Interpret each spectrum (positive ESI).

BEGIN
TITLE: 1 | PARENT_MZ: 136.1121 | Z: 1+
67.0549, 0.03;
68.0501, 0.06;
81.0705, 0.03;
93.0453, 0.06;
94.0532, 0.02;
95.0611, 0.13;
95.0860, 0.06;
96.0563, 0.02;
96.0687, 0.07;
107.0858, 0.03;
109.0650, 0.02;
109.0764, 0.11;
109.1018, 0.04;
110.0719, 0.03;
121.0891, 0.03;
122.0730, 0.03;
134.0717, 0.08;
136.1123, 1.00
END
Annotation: Ion formula probably C9H14N+. Eluted at 2.7 min.

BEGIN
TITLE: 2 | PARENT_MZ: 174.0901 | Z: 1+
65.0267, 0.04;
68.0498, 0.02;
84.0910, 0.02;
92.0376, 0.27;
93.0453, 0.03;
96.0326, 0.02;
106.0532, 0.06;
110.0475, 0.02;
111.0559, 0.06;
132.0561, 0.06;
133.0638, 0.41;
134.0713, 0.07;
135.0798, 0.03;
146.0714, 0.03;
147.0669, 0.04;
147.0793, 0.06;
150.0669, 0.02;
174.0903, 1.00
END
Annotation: Neutral losses: HCN to 147.0793. Small ions: 147.0669 C7H7N4+, 132.0561 C7H6N3+. Eluted at 2.9 min.

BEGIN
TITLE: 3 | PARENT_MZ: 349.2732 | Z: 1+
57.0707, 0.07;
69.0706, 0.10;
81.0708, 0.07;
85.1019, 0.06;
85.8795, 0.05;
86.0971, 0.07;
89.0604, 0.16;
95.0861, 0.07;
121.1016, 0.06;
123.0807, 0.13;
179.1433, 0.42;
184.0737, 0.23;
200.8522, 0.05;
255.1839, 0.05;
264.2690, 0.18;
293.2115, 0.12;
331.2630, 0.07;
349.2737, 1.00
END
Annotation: Neutral losses: H2O to 331.2630, C4H8 to 293.2115. Small ions: 123.0807 C8H11O+, 121.1016 C9H13+, 95.0861 C7H11+, 89.0604 C4H9O2+, 86.0971 C5H12N+, 85.1019 C6H13+, 69.0706 C5H9+. Possible markers: 89.0604 (polyethylene glycol unit). Eluted at 2.6 min.

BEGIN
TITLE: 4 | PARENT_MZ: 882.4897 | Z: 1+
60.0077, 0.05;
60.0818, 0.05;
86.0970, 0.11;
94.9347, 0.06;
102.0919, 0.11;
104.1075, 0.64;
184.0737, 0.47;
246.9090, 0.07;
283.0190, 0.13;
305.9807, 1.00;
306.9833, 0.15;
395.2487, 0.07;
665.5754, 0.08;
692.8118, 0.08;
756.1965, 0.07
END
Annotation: Small ions: 104.1075 C5H14NO+, 102.0919 C5H12NO+, 86.0970 C5H12N+. Possible markers: 104.1075 (choline). Eluted at 2.5 min.

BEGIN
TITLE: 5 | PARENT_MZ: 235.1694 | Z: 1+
55.0547, 0.01 "C4H7+";
57.0707, 0.20 "C4H9+";
67.0551, 0.01 "C5H7+";
79.0547, 0.01 "C6H7+";
81.0704, 0.02 "C6H9+";
95.0860, 0.04 "C7H11+";
109.1019, 0.01 "C8H13+";
123.0813, 0.01 "C8H11O+";
123.1168, 0.01 "C9H15+";
129.0080, 0.01;
133.1017, 0.01 "C10H13+";
161.1321, 0.01;
179.1069, 0.24 "C11H15O2+ (loss of C4H8)";
180.1098, 0.02;
217.1954, 0.03;
235.1694, 1.00 "precursor"
END
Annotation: Tentatively 3,5-Ditert-butyl-4-hydroxybenzaldehyde, CC(C)(C)c1cc(C=O)cc(C(C)(C)C)c1O or a related isomer (C15H22O2, [M+H]+). (p = 0.56). Eluted at 2.5 min.
Chance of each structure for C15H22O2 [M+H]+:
- 3,5-Ditert-butyl-4-hydroxybenzaldehyde, CC(C)(C)c1cc(C=O)cc(C(C)(C)C)c1O: 42%
- 3,5-Di-tert-butylsalicylaldehyde, CC(C)(C)c1cc(C=O)c(O)c(C(C)(C)C)c1: 6%
- none of these: 52%

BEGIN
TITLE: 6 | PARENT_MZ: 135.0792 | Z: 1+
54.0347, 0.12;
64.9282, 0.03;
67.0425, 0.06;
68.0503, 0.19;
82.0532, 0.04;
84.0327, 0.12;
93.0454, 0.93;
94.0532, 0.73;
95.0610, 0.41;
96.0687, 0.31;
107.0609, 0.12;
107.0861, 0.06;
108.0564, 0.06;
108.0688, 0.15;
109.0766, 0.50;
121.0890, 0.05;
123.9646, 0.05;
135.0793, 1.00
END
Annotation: Neutral losses: HCN to 108.0688. Small ions: 108.0564 C5H6N3+, 107.0861 C8H11+, 107.0609 C6H7N2+, 95.0610 C5H7N2+, 93.0454 C5H5N2+, 68.0503 C4H6N+. Eluted at 2.8 min.

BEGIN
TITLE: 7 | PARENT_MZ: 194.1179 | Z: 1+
58.0660, 0.22 "C3H8N+";
107.0497, 0.05 "C7H7O+ (loss of C4H9NO)";
109.1014, 0.03 "C8H13+ (loss of C3H3NO2)";
111.9690, 0.05;
135.0443, 0.60 "C8H7O2+ (loss of C3H9N)";
136.0474, 0.03;
137.0965, 0.03 "C9H13O+ (loss of C2H3NO)";
143.8562, 0.03;
194.1179, 1.00 "precursor"
END
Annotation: Tentatively (4-carboxyphenyl)methyl-trimethylazanium, C[N+](C)(C)Cc1ccc(C(=O)O)cc1 or a related isomer (C11H16NO2, [M]+). (p = 0.52). Eluted at 2.6 min.
Chance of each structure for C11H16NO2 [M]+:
- (4-carboxyphenyl)methyl-trimethylazanium, C[N+](C)(C)Cc1ccc(C(=O)O)cc1: 35%
- (3-carboxyphenyl)methyl-trimethylazanium, C[N+](C)(C)Cc1cccc(C(=O)O)c1: 6%
- none of these: 59%

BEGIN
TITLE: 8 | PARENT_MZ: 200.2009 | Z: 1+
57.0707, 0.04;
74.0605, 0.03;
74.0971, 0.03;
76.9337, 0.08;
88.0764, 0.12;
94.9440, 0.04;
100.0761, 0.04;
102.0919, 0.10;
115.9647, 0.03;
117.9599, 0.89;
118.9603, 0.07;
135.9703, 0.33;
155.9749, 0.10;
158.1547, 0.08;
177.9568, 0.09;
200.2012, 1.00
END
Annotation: Likely formula C12H25NO ([M+H]+, ion C12H26NO+). Eluted at 2.5 min.

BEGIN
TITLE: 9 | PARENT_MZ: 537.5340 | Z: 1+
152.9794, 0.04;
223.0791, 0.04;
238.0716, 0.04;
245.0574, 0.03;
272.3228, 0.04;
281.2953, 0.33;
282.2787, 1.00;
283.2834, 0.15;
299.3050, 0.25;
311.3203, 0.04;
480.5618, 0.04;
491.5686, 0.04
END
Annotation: Ion formula probably C34H69N2O2+. This scan alone may not settle the call. Eluted at 2.6 min.

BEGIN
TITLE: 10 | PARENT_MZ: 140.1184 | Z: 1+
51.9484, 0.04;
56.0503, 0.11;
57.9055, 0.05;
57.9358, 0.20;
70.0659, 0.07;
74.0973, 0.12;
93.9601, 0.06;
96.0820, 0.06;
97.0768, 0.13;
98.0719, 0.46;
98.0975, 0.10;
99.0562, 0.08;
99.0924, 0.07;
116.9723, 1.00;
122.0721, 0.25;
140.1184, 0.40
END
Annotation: The ion is C7H14N3+. Eluted at 3.1 min.

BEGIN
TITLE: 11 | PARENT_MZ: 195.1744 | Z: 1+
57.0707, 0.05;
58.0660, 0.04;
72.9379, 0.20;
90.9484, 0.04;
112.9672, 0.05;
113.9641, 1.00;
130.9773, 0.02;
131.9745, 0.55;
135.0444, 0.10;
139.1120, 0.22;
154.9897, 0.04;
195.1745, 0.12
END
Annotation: The ion is C13H23O+. This scan alone may not settle the call. Some main peaks are unassigned, so the spectrum may be mixed. Eluted at 2.5 min.

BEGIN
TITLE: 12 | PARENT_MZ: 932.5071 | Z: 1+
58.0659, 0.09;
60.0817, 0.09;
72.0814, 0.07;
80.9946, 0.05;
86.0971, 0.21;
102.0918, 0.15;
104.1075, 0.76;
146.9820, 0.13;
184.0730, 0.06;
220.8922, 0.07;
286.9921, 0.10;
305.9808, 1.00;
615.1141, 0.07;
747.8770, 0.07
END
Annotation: Small ions: 104.1075 C5H14NO+, 102.0918 C5H12NO+, 86.0971 C5H12N+, 72.0814 C4H10N+, 58.0659 C3H8N+. Possible markers: 104.1075 (choline). Eluted at 2.5 min.

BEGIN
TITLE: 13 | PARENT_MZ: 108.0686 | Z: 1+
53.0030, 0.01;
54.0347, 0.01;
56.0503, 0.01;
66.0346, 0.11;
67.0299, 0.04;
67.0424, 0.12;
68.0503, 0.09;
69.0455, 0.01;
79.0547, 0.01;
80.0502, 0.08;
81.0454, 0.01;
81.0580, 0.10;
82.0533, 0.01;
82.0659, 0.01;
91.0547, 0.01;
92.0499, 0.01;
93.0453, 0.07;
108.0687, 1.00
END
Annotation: Neutral losses: HCN to 81.0580. Small ions: 93.0453 C5H5N2+, 81.0454 C4H5N2+, 80.0502 C5H6N+, 79.0547 C6H7+, 69.0455 C3H5N2+, 68.0503 C4H6N+, 67.0299 C3H3N2+, 66.0346 C4H4N+. Eluted at 2.8 min.

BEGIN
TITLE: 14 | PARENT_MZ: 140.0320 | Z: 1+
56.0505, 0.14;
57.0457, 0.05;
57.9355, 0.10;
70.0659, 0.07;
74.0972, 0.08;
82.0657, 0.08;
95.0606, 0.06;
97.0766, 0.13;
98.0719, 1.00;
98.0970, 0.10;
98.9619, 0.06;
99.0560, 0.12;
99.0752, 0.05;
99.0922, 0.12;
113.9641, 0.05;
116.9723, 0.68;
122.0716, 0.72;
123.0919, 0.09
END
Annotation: Unknown. Eluted at 3.0 min.

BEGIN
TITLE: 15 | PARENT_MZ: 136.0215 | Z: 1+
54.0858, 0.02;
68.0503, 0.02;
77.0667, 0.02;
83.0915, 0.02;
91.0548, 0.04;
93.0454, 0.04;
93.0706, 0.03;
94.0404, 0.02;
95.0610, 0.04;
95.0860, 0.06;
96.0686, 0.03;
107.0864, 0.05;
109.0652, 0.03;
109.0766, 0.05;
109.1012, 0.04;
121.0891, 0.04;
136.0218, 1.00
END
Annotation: No confident match or formula. Eluted at 2.7 min.

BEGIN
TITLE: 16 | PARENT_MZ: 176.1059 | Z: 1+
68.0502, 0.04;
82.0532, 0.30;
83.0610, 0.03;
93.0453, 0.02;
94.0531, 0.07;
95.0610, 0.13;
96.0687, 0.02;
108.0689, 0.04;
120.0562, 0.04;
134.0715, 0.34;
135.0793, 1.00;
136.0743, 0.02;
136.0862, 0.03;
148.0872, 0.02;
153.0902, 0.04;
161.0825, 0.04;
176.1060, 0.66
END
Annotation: Small ions: 134.0715 C7H8N3+. Eluted at 2.8 min.

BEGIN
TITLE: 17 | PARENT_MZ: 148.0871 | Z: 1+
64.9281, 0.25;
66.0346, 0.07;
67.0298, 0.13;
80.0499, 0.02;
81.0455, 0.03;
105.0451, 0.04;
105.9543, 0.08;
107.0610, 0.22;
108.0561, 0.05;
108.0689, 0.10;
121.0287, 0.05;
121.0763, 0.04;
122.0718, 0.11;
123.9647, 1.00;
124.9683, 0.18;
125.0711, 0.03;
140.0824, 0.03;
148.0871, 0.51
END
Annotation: Ion formula probably C8H10N3+. Some main peaks are unassigned, so the spectrum may be mixed. Eluted at 2.9 min.

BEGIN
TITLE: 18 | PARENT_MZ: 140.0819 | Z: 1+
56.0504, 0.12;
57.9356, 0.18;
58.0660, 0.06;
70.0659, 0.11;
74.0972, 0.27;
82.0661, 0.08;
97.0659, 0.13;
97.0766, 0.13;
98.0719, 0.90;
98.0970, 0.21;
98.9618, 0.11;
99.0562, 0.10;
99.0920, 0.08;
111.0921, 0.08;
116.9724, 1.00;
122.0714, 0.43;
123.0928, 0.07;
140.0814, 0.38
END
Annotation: Likely formula C6H9N3O ([M+H]+, ion C6H10N3O+). Eluted at 2.9 min.

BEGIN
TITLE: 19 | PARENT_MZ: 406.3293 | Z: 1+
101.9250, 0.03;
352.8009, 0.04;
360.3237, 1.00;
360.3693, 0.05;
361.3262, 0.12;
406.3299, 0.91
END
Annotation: Ion formula probably C23H45NNaO3+. Eluted at 2.8 min.

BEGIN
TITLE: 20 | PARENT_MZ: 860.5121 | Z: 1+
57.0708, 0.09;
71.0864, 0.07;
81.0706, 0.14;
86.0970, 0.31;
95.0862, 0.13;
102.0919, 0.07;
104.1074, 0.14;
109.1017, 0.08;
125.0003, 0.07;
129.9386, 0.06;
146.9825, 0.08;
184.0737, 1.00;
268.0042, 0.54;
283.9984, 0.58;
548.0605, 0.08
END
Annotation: Small ions: 109.1017 C8H13+, 104.1074 C5H14NO+, 102.0919 C5H12NO+, 95.0862 C7H11+, 86.0970 C5H12N+, 81.0706 C6H9+, 71.0864 C5H11+. Eluted at 2.6 min.

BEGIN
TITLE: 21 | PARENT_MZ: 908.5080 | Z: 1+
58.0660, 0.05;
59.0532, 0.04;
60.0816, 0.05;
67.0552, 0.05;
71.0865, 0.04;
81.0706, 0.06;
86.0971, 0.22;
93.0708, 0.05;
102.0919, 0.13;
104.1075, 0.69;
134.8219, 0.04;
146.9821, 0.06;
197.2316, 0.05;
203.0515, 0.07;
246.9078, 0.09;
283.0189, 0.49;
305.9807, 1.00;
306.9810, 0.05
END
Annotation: Small ions: 104.1075 C5H14NO+, 102.0919 C5H12NO+, 86.0971 C5H12N+, 81.0706 C6H9+. Possible markers: 104.1075 (choline), 86.0971 (leucine or isoleucine immonium). Eluted at 2.5 min.

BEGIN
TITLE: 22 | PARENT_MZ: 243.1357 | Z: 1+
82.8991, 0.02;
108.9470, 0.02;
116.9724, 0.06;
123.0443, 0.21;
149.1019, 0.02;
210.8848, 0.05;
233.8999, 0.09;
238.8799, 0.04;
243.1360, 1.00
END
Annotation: Likely formula C14H20O2 ([M+Na]+, ion C14H20NaO2+). Eluted at 2.5 min.

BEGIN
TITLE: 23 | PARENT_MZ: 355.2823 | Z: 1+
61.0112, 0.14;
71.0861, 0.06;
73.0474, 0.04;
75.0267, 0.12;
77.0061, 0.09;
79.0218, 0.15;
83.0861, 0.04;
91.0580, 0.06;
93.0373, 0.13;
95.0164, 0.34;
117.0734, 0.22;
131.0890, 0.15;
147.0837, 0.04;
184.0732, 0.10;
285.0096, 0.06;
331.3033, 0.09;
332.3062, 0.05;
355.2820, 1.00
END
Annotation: The ion is C19H40NaO4+. This ion alone may not settle the call. Some main peaks are unassigned, so the spectrum may be mixed. Eluted at 2.6 min.

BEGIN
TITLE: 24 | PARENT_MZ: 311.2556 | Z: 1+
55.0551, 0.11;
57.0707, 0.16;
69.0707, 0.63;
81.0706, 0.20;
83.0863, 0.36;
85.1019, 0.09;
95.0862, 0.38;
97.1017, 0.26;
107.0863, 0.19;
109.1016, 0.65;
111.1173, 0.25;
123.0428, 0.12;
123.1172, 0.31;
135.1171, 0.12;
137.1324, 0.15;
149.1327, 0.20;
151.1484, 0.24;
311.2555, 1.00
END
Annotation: Small ions: 111.1173 C8H15+, 109.1016 C8H13+, 107.0863 C8H11+, 97.1017 C7H13+, 95.0862 C7H11+, 85.1019 C6H13+, 83.0863 C6H11+, 81.0706 C6H9+, 69.0707 C5H9+, 57.0707 C4H9+. Eluted at 2.7 min.

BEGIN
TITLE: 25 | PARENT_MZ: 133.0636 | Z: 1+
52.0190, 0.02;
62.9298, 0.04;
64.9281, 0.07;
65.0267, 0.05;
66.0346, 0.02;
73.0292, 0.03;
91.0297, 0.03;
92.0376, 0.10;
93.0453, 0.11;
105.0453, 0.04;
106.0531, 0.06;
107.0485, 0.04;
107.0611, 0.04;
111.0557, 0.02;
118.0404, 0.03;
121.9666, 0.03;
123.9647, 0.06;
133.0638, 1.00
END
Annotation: Neutral losses: HCN to 106.0531. Small ions: 118.0404 C6H4N3+, 105.0453 C6H5N2+, 93.0453 C5H5N2+, 91.0297 C5H3N2+, 66.0346 C4H4N+. Eluted at 2.9 min.

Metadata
Acquired on: Q Exactive
Run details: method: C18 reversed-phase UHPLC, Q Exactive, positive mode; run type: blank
Dataset: Lab Serum Samples - No Phree Kit 020520
Tags: mouse, serum
